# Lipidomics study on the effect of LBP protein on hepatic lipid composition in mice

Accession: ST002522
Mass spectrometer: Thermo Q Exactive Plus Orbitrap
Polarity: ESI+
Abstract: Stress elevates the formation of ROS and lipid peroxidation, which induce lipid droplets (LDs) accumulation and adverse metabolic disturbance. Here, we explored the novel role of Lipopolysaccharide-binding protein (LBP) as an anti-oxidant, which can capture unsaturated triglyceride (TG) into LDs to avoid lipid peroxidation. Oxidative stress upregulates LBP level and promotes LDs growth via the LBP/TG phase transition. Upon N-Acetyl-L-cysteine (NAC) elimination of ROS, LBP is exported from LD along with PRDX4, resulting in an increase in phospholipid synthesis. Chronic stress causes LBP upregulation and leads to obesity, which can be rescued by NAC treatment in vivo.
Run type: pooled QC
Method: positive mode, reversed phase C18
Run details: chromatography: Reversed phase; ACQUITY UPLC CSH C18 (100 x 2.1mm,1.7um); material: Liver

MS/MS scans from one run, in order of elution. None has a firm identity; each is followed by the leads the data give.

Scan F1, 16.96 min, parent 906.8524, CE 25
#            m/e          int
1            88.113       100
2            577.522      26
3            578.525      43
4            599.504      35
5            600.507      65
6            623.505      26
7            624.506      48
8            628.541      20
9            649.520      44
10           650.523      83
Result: Tentative composition C57H112NO6+. The spectrum may be mixed.

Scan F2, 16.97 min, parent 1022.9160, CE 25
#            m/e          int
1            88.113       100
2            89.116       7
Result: Tentative composition C66H120NO6+. This scan alone may not settle the call. (p = 0.76)

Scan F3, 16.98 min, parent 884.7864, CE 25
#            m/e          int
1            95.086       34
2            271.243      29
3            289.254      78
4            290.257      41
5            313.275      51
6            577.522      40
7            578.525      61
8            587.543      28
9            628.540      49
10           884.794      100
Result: Tentative composition C57H103O6+. What was isolated is the M+1 isotope of that ion.
